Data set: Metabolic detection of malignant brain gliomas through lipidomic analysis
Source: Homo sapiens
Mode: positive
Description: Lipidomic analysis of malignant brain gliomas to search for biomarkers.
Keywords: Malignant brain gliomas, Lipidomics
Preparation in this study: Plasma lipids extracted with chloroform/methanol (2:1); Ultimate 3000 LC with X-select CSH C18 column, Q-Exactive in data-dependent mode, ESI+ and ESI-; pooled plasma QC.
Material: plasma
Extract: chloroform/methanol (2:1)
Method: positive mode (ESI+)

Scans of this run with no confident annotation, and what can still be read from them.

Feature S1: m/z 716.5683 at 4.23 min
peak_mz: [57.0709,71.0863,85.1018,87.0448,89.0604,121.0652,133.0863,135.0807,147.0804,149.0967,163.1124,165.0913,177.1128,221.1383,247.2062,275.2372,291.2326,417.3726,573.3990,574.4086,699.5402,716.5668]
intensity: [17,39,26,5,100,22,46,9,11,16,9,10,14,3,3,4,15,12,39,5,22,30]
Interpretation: Assigned ions: 85.1018 C6H13+, 71.0863 C5H11+. Tentatively CCCCCCCCCCCCCCCCCCc1ccc(OCCOCCOCCOCCOCCOCCOCCOCCO)cc1 or a related isomer (C40H74O9, [M+NH4]+). Class: Phenol ethers. Confidence 0.52.
Structure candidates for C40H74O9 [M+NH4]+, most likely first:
CCCCCCCCCCCCCCCCCCc1ccc(OCCOCCOCCOCCOCCOCCOCCOCCO)cc1 12%
not listed 88%

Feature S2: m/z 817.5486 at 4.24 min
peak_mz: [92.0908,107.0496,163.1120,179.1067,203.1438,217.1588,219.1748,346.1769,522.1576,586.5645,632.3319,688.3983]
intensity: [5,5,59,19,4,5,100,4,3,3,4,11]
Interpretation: Peaks explained: 688.3983 C40H54N3O7+, 219.1748 C15H23O+, 203.1438 C14H19O+, 179.1067 C11H15O2+, 163.1120 C11H15O+, 107.0496 C7H7O+. Best ion formula, uncertain: C48H73N4O7+. Confidence 0.67.
Structure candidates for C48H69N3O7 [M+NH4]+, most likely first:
CC(C)(C)c1cc(Cn2c(=O)n(Cc3cc(C(C)(C)C)c(O)c(C(C)(C)C)c3)c(=O)n(Cc3cc(C(C)(C)C)c(O)c(C(C)(C)CO)c3)c2=O)cc(C(C)(C)C)c1O (in silico) 7%
CC(C)(C)c1cc(Cn2c(=O)n(Cc3cc(C(C)(C)C)c(O)c(C(C)(C)C)c3)c(=O)n(Cc3cc(C(C)(C)C)c(O)c(C(C)(C)C)c3O)c2=O)cc(C(C)(C)C)c1O (in silico) 5%
CC(C)(C)c1cc(Cn2c(=O)n(Cc3cc(C(C)(C)C)c(O)c(C(C)(C)C)c3)c(=O)n(C(O)c3cc(C(C)(C)C)c(O)c(C(C)(C)C)c3)c2=O)cc(C(C)(C)C)c1O (in silico) 4%
not listed 84%

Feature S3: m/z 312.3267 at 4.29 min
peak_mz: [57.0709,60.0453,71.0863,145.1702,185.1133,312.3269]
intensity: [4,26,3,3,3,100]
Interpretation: Peaks explained: 71.0863 C5H11+, 60.0453 C2H6NO+, 57.0709 C4H9+. Likely formula C20H41NO ([M+H]+, ion C20H42NO+). Confidence 0.75.
Structure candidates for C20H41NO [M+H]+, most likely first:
N-octadecylacetamide, CCCCCCCCCCCCCCCCCCNC(C)=O 23%
N-octadecan-2-ylacetamide, CCCCCCCCCCCCCCCCC(C)NC(C)=O 8%
N-methyl-N-octadecan-4-ylformamide, CCCCCCCCCCCCCCC(CCC)N(C)C=O 6%
not listed 63%

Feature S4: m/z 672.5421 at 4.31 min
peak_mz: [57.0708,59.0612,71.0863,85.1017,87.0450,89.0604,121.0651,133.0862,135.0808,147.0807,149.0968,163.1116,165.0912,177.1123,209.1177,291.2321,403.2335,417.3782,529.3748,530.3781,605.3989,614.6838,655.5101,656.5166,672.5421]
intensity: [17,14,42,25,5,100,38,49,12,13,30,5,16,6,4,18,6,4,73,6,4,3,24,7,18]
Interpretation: Peaks explained: 529.3748 C29H53O8+, 71.0863 C5H11+. Tentatively CCCCCCCCCCCCCCCCCCc1ccc(OCCOCCOCCOCCOCCOCCOCCO)cc1 or a related isomer (C38H70O8, [M+NH4]+). Confidence 0.52.
Structure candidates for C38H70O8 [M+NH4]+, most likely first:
CCCCCCCCCCCCCCCCCCc1ccc(OCCOCCOCCOCCOCCOCCOCCO)cc1 8%
CCCCCCCCCOCCOCCOCCOCCOCCOCCOCCOc1ccc(CCCCCCCCC)cc1 (in silico) 3%
not listed 89%

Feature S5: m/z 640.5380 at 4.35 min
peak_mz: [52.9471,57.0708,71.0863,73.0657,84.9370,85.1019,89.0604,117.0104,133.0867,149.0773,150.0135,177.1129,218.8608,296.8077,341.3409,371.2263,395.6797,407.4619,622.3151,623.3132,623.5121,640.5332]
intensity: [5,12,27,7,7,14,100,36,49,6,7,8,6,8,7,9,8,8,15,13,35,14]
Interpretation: Tentatively CCCCCCCCCCCCCCCCCCOCCOCCOCCOCCOCCOCCOCCOCCO or a related isomer (C34H70O9, [M+NH4]+). Class: Organooxygen compounds. A better scan would help confirm this. Confidence 0.55.
Structure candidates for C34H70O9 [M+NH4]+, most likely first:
CCCCCCCCCCCCCCCCCCOCCOCCOCCOCCOCCOCCOCCOCCO 55%
not listed 45%

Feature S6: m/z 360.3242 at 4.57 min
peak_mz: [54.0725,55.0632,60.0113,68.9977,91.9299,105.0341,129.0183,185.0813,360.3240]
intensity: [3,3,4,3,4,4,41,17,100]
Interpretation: Composition C22H43NNaO+; not identified further. This ion alone may not settle the call.

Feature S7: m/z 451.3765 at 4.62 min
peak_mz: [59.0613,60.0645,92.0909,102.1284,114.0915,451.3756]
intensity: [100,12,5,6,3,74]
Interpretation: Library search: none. No confident formula. Small ions: 102.1284 C6H16N+, 59.0613 C2H7N2+.

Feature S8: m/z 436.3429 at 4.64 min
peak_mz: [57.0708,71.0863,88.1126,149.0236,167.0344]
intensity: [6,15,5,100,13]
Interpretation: Assigned ions: 167.0344 C8H7O4+, 149.0236 C8H5O3+, 71.0863 C5H11+, 57.0708 C4H9+. Likely formula C26H42O4 ([M+NH4]+, ion C26H46NO4+). Class: Benzene and substituted derivatives. Confidence 0.92.
Structure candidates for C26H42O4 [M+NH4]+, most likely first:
Dinonyl phthalate, CCCCCCCCCOC(=O)c1ccccc1C(=O)OCCCCCCCCC 11%
Octyl decyl phthalate, CCCCCCCCCCOC(=O)c1ccccc1C(=O)OCCCCCCCC 5%
1-O-heptyl 2-O-undecyl benzene-1,2-dicarboxylate, CCCCCCCCCCCOC(=O)c1ccccc1C(=O)OCCCCCCC 4%
bis(2-ethylheptyl) benzene-1,2-dicarboxylate, CCCCCC(CC)COC(=O)c1ccccc1C(=O)OCC(CC)CCCCC 3%
not listed 77%

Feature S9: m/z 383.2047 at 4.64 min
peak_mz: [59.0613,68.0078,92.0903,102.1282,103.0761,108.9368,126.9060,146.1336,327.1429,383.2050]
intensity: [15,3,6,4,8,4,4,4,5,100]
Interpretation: Best ion formula, uncertain: C18H32NaO7+. This ion alone may not settle the call.

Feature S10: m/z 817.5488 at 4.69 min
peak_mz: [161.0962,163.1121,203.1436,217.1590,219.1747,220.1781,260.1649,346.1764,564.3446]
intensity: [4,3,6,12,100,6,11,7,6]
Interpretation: Peaks explained: 219.1747 C15H23O+, 217.1590 C15H21O+, 203.1436 C14H19O+. Likely formula C48H69N3O7 ([M+NH4]+, ion C48H73N4O7+). Class: Benzene and substituted derivatives. Confidence 0.77.
Structure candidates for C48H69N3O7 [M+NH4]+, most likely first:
CC(C)(C)c1cc(Cn2c(=O)n(Cc3cc(C(C)(C)C)c(O)c(C(C)(C)C)c3)c(=O)n(Cc3cc(C(C)(C)C)c(O)c(C(C)(C)CO)c3)c2=O)cc(C(C)(C)C)c1O (in silico) 6%
CC(C)(C)c1cc(Cn2c(=O)n(Cc3cc(C(C)(C)C)c(O)c(C(C)(C)C)c3)c(=O)n(C(O)c3cc(C(C)(C)C)c(O)c(C(C)(C)C)c3)c2=O)cc(C(C)(C)C)c1O (in silico) 6%
not listed 88%

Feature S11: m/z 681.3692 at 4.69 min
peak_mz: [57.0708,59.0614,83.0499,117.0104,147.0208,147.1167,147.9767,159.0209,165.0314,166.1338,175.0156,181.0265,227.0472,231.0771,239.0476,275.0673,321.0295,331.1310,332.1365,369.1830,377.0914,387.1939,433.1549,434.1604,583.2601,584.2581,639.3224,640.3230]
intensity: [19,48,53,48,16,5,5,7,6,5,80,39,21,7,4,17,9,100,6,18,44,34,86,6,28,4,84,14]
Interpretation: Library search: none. No confident formula. Precursor loses C3H6 to 639.3224. Small ions: 83.0499 C5H7O+, 57.0708 C4H9+.

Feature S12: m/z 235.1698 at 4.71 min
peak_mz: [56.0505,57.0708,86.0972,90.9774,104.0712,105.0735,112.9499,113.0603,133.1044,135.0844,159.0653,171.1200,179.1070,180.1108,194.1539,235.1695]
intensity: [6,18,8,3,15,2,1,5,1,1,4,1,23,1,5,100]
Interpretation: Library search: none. No confident formula. Precursor loses C4H8 to 179.1070. Small ions: 113.0603 C6H9O2+, 86.0972 C5H12N+.

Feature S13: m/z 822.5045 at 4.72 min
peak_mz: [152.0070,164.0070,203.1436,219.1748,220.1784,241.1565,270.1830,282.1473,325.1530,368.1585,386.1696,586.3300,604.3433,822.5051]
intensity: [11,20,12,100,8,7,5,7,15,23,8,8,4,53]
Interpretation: Assigned ions: 368.1585 C18H23N3NaO4+, 325.1530 C17H22N2NaO3+, 219.1748 C15H23O+, 164.0070 C4H3N3NaO3+. Likely formula C48H69N3O7 ([M+Na]+, ion C48H69N3NaO7+). Confidence 0.81.
Structure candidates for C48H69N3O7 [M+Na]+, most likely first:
CC(C)(C)c1cc(Cn2c(=O)n(Cc3cc(C(C)(C)C)c(O)c(C(C)(C)C)c3)c(=O)n(Cc3cc(C(C)(C)C)c(O)c(C(C)(C)CO)c3)c2=O)cc(C(C)(C)C)c1O (in silico) 7%
CC(C)(C)c1cc(Cn2c(=O)n(Cc3cc(C(C)(C)C)c(O)c(C(C)(C)C)c3)c(=O)n(C(O)c3cc(C(C)(C)C)c(O)c(C(C)(C)C)c3)c2=O)cc(C(C)(C)C)c1O (in silico) 4%
CC(C)(C)c1cc(Cn2c(=O)n(Cc3cc(C(C)(C)C)c(O)c(C(C)(C)C)c3)c(=O)n(Cc3cc(C(C)(C)C)c(O)c(C(C)(C)C)c3O)c2=O)cc(C(C)(C)C)c1O (in silico) 4%
not listed 85%

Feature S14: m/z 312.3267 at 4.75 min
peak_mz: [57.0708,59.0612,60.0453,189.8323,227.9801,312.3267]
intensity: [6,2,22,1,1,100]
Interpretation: Main product ions: 60.0453 C2H6NO+, 57.0708 C4H9+. Likely formula C20H41NO ([M+H]+, ion C20H42NO+). Confidence 0.73.
Structure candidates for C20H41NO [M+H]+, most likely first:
N-octadecylacetamide, CCCCCCCCCCCCCCCCCCNC(C)=O 20%
2-octadecan-2-yloxazetidine, CCCCCCCCCCCCCCCCC(C)N1CCO1 3%
not listed 77%

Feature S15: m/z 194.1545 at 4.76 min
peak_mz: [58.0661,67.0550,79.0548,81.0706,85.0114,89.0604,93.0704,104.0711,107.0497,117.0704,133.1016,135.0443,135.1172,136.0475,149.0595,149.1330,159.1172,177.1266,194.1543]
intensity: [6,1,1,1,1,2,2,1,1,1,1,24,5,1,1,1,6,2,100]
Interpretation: Likely formula C12H19NO ([M+H]+, ion C12H20NO+).

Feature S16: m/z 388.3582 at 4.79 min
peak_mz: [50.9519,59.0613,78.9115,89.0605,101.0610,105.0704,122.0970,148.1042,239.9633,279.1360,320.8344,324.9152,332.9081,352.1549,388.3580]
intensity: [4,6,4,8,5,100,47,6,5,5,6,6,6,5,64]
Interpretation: Likely formula C26H45NO ([M+H]+, ion C26H46NO+). A better scan would help confirm this. Confidence 0.72.
Structure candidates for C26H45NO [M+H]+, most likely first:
N-(2-phenylethyl)octadecanamide, CCCCCCCCCCCCCCCCCC(=O)NCCc1ccccc1 (in silico) 11%
not listed 89%

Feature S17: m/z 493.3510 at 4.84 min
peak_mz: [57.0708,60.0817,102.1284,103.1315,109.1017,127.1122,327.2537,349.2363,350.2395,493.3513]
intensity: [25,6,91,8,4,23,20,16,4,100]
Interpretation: Peaks explained: 349.2363 C19H34NaO4+, 327.2537 C19H35O4+, 127.1122 C8H15O+, 109.1017 C8H13+, 57.0708 C4H9+. Composition C27H50NaO6+; not identified further.

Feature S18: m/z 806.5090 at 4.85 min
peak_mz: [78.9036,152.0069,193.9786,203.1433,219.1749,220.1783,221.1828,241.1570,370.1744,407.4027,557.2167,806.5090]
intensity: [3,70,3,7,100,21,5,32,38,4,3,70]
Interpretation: Fragment formulas: 219.1749 C15H23O+, 152.0069 C3H3N3NaO3+. Tentatively Irganox 3114, CC(C)(C)c1cc(Cn2c(=O)n(Cc3cc(C(C)(C)C)c(O)c(C(C)(C)C)c3)c(=O)n(Cc3cc(C(C)(C)C)c(O)c(C(C)(C)C)c3)c2=O)cc(C(C)(C)C)c1O (C48H69N3O6, [M+Na]+). Class: Benzene and substituted derivatives. Confidence 0.69.
Structure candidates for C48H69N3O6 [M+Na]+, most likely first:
Irganox 3114, CC(C)(C)c1cc(Cn2c(=O)n(Cc3cc(C(C)(C)C)c(O)c(C(C)(C)C)c3)c(=O)n(Cc3cc(C(C)(C)C)c(O)c(C(C)(C)C)c3)c2=O)cc(C(C)(C)C)c1O 69%
not listed 31%

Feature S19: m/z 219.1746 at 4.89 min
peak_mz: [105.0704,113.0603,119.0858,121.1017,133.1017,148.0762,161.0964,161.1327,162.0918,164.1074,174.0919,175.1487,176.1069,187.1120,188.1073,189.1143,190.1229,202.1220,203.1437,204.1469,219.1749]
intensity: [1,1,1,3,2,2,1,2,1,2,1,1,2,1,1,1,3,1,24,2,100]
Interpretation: Composition C15H23O+; not identified further. A better scan would help confirm this. Confidence 0.95.
